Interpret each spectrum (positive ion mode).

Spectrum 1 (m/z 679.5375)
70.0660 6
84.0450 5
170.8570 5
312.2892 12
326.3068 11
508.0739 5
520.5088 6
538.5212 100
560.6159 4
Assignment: Mass differences fit C2H8NO4P to 538.5212. Fragments with one fitting formula: 84.0450 C4H6NO+, 70.0660 C4H8N+. RT 11.6 min.

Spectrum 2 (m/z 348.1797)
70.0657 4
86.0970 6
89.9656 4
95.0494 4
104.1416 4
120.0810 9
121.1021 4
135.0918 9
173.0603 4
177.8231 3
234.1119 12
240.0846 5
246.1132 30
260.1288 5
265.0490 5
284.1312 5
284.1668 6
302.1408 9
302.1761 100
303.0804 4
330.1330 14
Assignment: Ion C19H26NO5+, likely [M+H]+ of C19H25NO5; structure open. RT 11.7 min.
Assigned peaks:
- 86.0970 C5H12N+
- 95.0494 C6H7O+
- 120.0810 C8H10N+
- 173.0603 C11H9O2+
- 246.1132 C14H16NO3+
- 260.1288 C15H18NO3+
- 284.1668 C18H22NO2+
- 302.1408 C17H20NO4+
- 302.1761 C18H24NO3+

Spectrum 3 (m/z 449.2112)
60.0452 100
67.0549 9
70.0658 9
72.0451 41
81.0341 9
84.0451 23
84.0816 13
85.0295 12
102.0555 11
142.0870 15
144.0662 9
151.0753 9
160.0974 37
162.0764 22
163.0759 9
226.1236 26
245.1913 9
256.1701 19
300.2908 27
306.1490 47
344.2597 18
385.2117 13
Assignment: Fragments with one fitting formula: 160.0974 C7H14NO3+, 144.0662 C6H10NO3+, 142.0870 C7H12NO2+, 102.0555 C4H8NO2+, 84.0816 C5H10N+, 84.0451 C4H6NO+, 81.0341 C5H5O+, 72.0451 C3H6NO+, 70.0658 C4H8N+, 67.0549 C5H7+. Commonly read as 84.0451 (glutamate or glutamine fragment), though other structures fit. RT 11.6 min.

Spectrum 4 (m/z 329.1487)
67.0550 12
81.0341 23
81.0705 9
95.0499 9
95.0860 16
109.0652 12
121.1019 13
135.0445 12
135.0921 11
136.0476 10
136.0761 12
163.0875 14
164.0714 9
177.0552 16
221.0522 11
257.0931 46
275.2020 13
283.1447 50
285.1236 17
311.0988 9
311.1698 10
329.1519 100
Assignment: Mass differences fit CH2O2 to 283.1447. Tentative formulas, best first: C18H21N2O4+ (78% of fragment height). The first would be C18H20N2O4 as [M+H]+. Under C18H21N2O4+: fragment formulas: 283.1447 C17H19N2O2+, 257.0931 C14H13N2O3+, 177.0552 C10H9O3+, 164.0714 C9H10NO2+, 163.0875 C9H11N2O+, 136.0761 C8H10NO+, 135.0921 C8H11N2+, 135.0445 C8H7O2+, 121.1019 C9H13+, 109.0652 C7H9O+, 95.0860 C7H11+, 95.0499 C6H7O+, 81.0705 C6H9+, 81.0341 C5H5O+, 67.0550 C5H7+. RT 11.6 min.

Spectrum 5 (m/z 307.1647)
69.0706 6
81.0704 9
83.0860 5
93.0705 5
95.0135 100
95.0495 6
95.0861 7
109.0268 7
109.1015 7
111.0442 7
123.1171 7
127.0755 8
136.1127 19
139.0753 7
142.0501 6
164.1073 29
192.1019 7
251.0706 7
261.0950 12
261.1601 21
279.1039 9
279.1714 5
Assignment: Mass differences fit CH2O2 to 261.1601. Tentative formulas, best first: C16H23N2O4+ (75% of fragment height). The first would be C16H22N2O4 as [M+H]+. Under C16H23N2O4+: fragments: 279.1714 C15H23N2O3+, 261.1601 C15H21N2O2+, 192.1019 C11H14NO2+, 164.1073 C10H14NO+, 142.0501 C6H8NO3+, 139.0753 C8H11O2+, 136.1127 C9H14N+, 127.0755 C7H11O2+, 123.1171 C9H15+, 111.0442 C6H7O2+, 109.1015 C8H13+, 95.0861 C7H11+, 95.0495 C6H7O+, 95.0135 C5H3O2+, 93.0705 C7H9+, 83.0860 C6H11+, 81.0704 C6H9+, 69.0706 C5H9+. RT 11.7 min.

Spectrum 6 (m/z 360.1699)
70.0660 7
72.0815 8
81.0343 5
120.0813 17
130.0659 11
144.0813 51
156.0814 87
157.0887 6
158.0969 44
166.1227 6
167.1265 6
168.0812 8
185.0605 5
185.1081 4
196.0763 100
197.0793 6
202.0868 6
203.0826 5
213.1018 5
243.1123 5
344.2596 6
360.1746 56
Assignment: Fragments with one fitting formula: 158.0969 C11H12N+, 156.0814 C11H10N+, 144.0813 C10H10N+, 130.0659 C9H8N+, 120.0813 C8H10N+, 81.0343 C5H5O+, 72.0815 C4H10N+. Commonly read as 120.0813 (phenylalanine immonium), though other structures fit. Tentative formulas, best first: C22H22N3O2+ (74% of fragment height). RT 11.6 min.

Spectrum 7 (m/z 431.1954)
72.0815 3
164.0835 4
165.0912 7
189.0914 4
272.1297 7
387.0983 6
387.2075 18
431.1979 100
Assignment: Mass differences fit CO2 to 387.2075. Fragments with one fitting formula: 72.0815 C4H10N+. RT 11.7 min.

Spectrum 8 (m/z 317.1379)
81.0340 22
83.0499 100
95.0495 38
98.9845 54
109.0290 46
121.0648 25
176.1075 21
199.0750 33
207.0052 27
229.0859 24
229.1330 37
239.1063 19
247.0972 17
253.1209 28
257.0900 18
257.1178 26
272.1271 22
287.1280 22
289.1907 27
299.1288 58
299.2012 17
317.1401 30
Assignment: Mass differences fit H2O to 299.1288, CH2O to 287.1280, C2H4O2 to 257.1178. Fragments with one fitting formula: 109.0290 C6H5O2+, 95.0495 C6H7O+, 83.0499 C5H7O+, 81.0340 C5H5O+. Tentative formulas, best first: C12H22N4O4P+ (78% of fragment height). RT 11.7 min.

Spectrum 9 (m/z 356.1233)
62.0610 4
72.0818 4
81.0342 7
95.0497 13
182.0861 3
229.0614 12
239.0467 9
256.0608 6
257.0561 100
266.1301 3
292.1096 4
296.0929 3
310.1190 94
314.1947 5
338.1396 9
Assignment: Mass differences fit CH2O2 to 310.1190. Fragments with one fitting formula: 95.0497 C6H7O+, 81.0342 C5H5O+. Tentative formulas, best first: C16H20F2N3O2S+ (80% of fragment height). RT 11.7 min.

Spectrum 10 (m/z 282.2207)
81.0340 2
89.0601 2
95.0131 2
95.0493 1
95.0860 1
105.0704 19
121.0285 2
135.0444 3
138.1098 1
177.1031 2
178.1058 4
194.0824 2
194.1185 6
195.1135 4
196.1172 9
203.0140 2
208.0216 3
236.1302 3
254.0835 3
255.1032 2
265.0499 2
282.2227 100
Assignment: Fragments with one fitting formula: 105.0704 C8H9+, 95.0860 C7H11+, 81.0340 C5H5O+. RT 11.6 min.

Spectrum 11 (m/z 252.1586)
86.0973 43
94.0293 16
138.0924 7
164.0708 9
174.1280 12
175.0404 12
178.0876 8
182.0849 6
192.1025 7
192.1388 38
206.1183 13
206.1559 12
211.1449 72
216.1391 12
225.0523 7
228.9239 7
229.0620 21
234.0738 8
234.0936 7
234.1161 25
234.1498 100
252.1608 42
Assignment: Ion C14H22NO3+, likely [M+H]+ of C14H21NO3; structure open. RT 11.7 min.
Assigned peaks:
- 86.0973 C5H12N+
- 94.0293 C5H4NO+
- 138.0924 C8H12NO+
- 164.0708 C9H10NO2+
- 174.1280 C12H16N+
- 178.0876 C10H12NO2+
- 192.1025 C11H14NO2+
- 192.1388 C12H18NO+
- 206.1183 C12H16NO2+
- 206.1559 C13H20NO+
- 216.1391 C14H18NO+
- 234.1498 C14H20NO2+
- 252.1608 C14H22NO3+ precursor

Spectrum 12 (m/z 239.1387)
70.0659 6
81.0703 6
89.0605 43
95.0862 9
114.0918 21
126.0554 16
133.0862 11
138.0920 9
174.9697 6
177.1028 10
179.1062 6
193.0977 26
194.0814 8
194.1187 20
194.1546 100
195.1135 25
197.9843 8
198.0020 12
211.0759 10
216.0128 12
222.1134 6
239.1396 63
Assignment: Tentative composition C12H19N2O3+. RT 11.6 min.
Assigned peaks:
- 70.0659 C4H8N+
- 81.0703 C6H9+
- 95.0862 C7H11+
- 114.0918 C6H12NO+
- 126.0554 C6H8NO2+
- 138.0920 C8H12NO+
- 177.1028 C10H13N2O+
- 193.0977 C10H13N2O2+
- 194.0814 C10H12NO3+
- 194.1187 C11H16NO2+
- 195.1135 C10H15N2O2+
- 222.1134 C12H16NO3+
- 239.1396 C12H19N2O3+ precursor

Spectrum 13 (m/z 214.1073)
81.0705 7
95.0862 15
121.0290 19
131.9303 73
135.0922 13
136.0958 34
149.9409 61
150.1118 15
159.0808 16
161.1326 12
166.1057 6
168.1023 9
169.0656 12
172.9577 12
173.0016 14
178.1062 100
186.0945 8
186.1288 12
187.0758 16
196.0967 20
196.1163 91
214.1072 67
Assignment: Tentative composition C10H16NO4+. A better scan would help confirm this. RT 11.7 min.

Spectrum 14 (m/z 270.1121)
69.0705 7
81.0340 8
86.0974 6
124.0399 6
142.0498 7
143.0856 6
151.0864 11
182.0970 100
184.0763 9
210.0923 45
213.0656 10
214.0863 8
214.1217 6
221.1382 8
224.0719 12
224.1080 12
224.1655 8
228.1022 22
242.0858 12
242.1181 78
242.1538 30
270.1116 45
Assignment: Tentative composition C16H16NO3+. This ion alone may not settle the call. RT 11.7 min.
Assigned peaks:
- 69.0705 C5H9+
- 81.0340 C5H5O+
- 124.0399 C6H6NO2+
- 142.0498 C6H8NO3+
- 143.0856 C11H11+
- 182.0970 C13H12N+
- 184.0763 C12H10NO+
- 210.0923 C14H12NO+
- 214.0863 C13H12NO2+
- 224.0719 C14H10NO2+
- 224.1080 C15H14NO+
- 228.1022 C14H14NO2+
- 242.1181 C15H16NO2+
- 270.1116 C16H16NO3+ precursor

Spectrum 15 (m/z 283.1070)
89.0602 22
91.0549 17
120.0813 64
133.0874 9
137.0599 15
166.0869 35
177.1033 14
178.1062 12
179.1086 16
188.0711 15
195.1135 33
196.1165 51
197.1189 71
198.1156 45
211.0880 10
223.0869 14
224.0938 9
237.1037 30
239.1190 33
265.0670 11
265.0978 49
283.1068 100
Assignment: Mass differences fit H2O to 265.0978, CO2 to 239.1190, CH2O2 to 237.1037, C2H4O2 to 223.0869. Fragments with one fitting formula: 120.0813 C8H10N+, 91.0549 C7H7+, 89.0602 C4H9O2+. Commonly read as 120.0813 (phenylalanine immonium), 91.0549 (benzyl or tropylium), 89.0602 (polyethylene glycol unit), though other structures fit. RT 11.7 min.

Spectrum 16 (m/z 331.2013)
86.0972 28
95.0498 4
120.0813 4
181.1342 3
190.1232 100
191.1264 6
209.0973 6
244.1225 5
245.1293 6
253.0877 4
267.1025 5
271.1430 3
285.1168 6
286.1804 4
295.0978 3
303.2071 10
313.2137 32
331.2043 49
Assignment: Mass differences fit CO to 303.2071. Fragments with one fitting formula: 86.0972 C5H12N+. Commonly read as 86.0972 (leucine or isoleucine immonium), though other structures fit. RT 11.7 min.

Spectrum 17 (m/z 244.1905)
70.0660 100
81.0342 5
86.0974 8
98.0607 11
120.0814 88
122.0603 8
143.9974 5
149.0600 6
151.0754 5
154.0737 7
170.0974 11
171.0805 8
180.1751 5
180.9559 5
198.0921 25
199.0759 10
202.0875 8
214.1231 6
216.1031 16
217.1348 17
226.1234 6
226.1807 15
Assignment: Ion C13H26NO3+, likely [M+H]+ of C13H25NO3; structure open. RT 11.7 min.
Assigned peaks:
- 70.0660 C4H8N+
- 81.0342 C5H5O+
- 86.0974 C5H12N+
- 98.0607 C5H8NO+
- 120.0814 C8H10N+
- 122.0603 C7H8NO+
- 180.1751 C12H22N+
- 226.1807 C13H24NO2+

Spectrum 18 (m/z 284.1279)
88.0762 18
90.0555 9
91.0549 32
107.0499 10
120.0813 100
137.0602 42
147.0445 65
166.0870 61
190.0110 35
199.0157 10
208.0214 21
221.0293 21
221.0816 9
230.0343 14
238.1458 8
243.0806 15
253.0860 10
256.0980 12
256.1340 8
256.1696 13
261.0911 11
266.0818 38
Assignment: Ion C17H18NO3+, likely [M+H]+ of C17H17NO3; structure open. RT 11.7 min.
Assigned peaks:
- 88.0762 C4H10NO+
- 90.0555 C3H8NO2+
- 91.0549 C7H7+
- 107.0499 C7H7O+
- 120.0813 C8H10N+
- 137.0602 C8H9O2+
- 147.0445 C9H7O2+
- 166.0870 C9H12NO2+
- 256.0980 C15H14NO3+
- 256.1340 C16H18NO2+

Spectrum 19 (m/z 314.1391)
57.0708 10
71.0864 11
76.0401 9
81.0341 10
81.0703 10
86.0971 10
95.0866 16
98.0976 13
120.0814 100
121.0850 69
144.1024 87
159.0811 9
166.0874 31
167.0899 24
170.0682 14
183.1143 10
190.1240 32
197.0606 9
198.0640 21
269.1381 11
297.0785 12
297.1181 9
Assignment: Ion C18H20NO4+, likely [M+H]+ of C18H19NO4; structure open. Likely class: Carboxylic acids and derivatives. A better scan would help confirm this. RT 11.7 min.
Structure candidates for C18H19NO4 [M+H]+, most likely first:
- O=C(NC(Cc1ccccc1)C(=O)O)C(O)Cc1ccccc1 (in silico) 0.11
- O=C(O)C(Cc1ccccc1)NC1OC(=O)C2C3C=CC(C3)C12 0.04
- something else 0.85
Assigned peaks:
- 57.0708 C4H9+
- 71.0864 C5H11+
- 76.0401 C2H6NO2+
- 81.0341 C5H5O+
- 81.0703 C6H9+
- 86.0971 C5H12N+
- 95.0866 C7H11+
- 98.0976 C6H12N+
- 120.0814 C8H10N+
- 144.1024 C7H14NO2+
- 159.0811 C11H11O+
- 166.0874 C9H12NO2+
- 190.1240 C12H16NO+
- 197.0606 C13H9O2+

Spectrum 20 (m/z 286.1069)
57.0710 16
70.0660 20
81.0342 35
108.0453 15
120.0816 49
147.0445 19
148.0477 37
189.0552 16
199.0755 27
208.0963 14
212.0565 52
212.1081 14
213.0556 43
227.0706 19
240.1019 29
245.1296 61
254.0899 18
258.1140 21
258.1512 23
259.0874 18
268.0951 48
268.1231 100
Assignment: Mass differences fit CO to 258.1140, CH2O2 to 240.1019, C2H2O3 to 212.1081. Fragments with one fitting formula: 120.0816 C8H10N+, 108.0453 C6H6NO+, 81.0342 C5H5O+, 70.0660 C4H8N+. Commonly read as 120.0816 (phenylalanine immonium), 70.0660 (proline immonium), though other structures fit. RT 11.7 min.

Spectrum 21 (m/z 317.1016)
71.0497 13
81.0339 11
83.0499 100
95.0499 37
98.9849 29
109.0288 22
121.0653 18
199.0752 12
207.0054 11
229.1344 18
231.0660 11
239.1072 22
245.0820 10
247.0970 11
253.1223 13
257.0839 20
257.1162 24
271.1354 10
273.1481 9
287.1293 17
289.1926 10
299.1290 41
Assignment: Fragments with one fitting formula: 121.0653 C8H9O+, 109.0288 C6H5O2+, 95.0499 C6H7O+, 83.0499 C5H7O+, 81.0339 C5H5O+, 71.0497 C4H7O+. RT 11.7 min.

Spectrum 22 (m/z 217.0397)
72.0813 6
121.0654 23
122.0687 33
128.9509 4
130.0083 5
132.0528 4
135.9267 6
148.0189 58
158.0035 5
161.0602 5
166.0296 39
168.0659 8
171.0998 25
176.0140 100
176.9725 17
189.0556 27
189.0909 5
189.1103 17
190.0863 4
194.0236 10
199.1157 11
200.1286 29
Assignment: Fragments with one fitting formula: 168.0659 C8H10NO3+. RT 11.7 min.

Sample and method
Source given for the study: cereal vinegar sediment (food)
Instrument: Q Exactive HF-X
Study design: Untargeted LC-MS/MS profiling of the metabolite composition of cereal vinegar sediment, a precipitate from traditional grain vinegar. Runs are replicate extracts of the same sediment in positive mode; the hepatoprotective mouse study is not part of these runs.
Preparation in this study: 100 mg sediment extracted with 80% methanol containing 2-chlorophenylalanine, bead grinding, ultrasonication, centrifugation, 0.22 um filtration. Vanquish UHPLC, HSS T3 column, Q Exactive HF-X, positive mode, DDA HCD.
Extract: 80% methanol
Method: positive mode, HSS T3, Q Exactive HF-X
Material: cereal vinegar sediment
Title: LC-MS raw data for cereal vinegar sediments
